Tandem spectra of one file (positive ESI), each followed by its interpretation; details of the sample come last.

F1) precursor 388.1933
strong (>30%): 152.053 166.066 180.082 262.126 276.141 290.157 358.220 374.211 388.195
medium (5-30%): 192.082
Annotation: No confident formula. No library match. Retention 3.4 min.

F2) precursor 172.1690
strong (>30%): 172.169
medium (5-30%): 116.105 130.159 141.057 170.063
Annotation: Likely formula C10H21NO ([M+H]+, ion C10H22NO+). Retention 3.4 min.

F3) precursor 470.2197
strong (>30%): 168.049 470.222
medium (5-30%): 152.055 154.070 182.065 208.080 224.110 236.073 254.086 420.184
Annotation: Candidate ion formulas, none certain: C23H36NO7S+ (score 0.12, explains 85%). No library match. Retention 3.4 min.

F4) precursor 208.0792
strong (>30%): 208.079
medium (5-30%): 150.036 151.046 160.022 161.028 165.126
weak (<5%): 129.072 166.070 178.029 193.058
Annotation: Likely formula C11H13NOS ([M+H]+, ion C11H14NOS+). Retention 3.4 min.

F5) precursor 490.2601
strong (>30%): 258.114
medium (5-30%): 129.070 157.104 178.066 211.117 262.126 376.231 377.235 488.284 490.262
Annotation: Small ions: 129.070 C10H9+. No confident formula. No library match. Retention 3.4 min.

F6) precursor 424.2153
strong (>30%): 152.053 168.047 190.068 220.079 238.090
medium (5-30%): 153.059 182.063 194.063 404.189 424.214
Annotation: Candidate ion formulas, none certain: C22H34NO5S+ (score 0.83, explains 100%). If right, neutral C22H33NO5S, [M+H]+. Under C22H34NO5S+: assigned ions: 238.090 C12H16NO2S+, 220.079 C12H14NOS+, 194.063 C10H12NOS+, 190.068 C11H12NS+, 182.063 C9H12NOS+, 168.047 C8H10NOS+. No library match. Retention 3.5 min.

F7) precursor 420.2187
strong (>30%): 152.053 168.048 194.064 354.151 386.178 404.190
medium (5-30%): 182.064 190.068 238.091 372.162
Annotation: Candidate ion formulas, none certain: C23H34NO4S+ (score 0.20, explains 92%). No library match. Retention 3.5 min.

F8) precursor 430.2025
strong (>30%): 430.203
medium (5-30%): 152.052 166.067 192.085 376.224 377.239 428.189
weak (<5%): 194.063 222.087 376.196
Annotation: Ion formula probably C22H33NNaO4S+. This ion alone may not settle the call. Retention 3.5 min.
Fragment ions: 192.085 C11H14NS+ | 194.063 C10H12NOS+ | 222.087 C13H13NNaO+ | 376.196 C21H30NO3S+ (loss of CH3NaO) | 430.203 C22H33NNaO4S+ (precursor)

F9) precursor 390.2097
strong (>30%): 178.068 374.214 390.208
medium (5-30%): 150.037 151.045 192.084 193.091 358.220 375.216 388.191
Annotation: Ion formula probably C22H32NO3S+. This scan alone may not settle the call. Retention 3.6 min.
Fragment ions: 150.037 C8H8NS+ | 151.045 C8H9NS+• | 178.068 C10H12NS+ | 192.084 C11H14NS+ | 193.091 C11H15NS+• | 390.208 C22H32NO3S+ (precursor)

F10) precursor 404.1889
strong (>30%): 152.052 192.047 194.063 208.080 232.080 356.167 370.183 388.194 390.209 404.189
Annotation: Candidate ion formulas, none certain: C22H30NO4S+ (score 0.63, explains 86%). If right, neutral C22H29NO4S, [M+H]+. Under C22H30NO4S+: peaks explained: 356.167 C21H26NO2S+, 232.080 C13H14NOS+, 208.080 C11H14NOS+, 194.063 C10H12NOS+, 192.047 C10H10NOS+. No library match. Retention 3.6 min.

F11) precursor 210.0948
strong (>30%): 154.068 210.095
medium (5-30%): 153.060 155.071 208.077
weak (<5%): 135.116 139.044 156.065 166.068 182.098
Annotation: Ion formula probably C11H16NOS+. Retention 3.7 min.
Fragment ions: 135.116 C10H15+ (loss of CHNOS) | 153.060 C8H11NS+• | 154.068 C8H12NS+ (loss of C3H4O) | 182.098 C10H16NS+ (loss of CO) | 210.095 C11H16NOS+ (precursor)

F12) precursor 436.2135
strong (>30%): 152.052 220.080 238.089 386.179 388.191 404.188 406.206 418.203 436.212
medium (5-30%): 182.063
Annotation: Neutral losses: H2O to 418.203, CH4O to 404.188. Candidate ion formulas, none certain: C23H34NO5S+ (score 0.13, explains 86%). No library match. Retention 3.8 min.

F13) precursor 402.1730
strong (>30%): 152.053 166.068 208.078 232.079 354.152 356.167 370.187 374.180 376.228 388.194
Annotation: Neutral losses: CH2O2 to 356.167. Candidate ion formulas, none certain: C22H28NO4S+ (score 0.54, explains 80%). If right, neutral C22H27NO4S, [M+H]+. Under C22H28NO4S+: main product ions: 374.180 C21H28NO3S+, 356.167 C21H26NO2S+, 354.152 C21H24NO2S+, 232.079 C13H14NOS+, 208.078 C11H14NOS+. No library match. Retention 3.8 min.

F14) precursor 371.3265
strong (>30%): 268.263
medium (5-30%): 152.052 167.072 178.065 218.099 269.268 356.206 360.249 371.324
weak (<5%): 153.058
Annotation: Ion formula probably C21H43N2O3+. Retention 3.8 min.
Fragment ions: 268.263 C17H34NO+ | 371.324 C21H43N2O3+ (precursor)

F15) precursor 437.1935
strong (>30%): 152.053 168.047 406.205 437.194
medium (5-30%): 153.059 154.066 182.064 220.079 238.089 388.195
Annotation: Ion formula probably C24H30NaO6+. This scan alone may not settle the call. Much of the strong signal is not assigned to this ion. Retention 3.8 min.

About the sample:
Organism or sample type: Cyanobacteria
MS platform: maXis
Study: Cyanobacteria Plate 32 33 34
Tags: cyanobacterial extracts
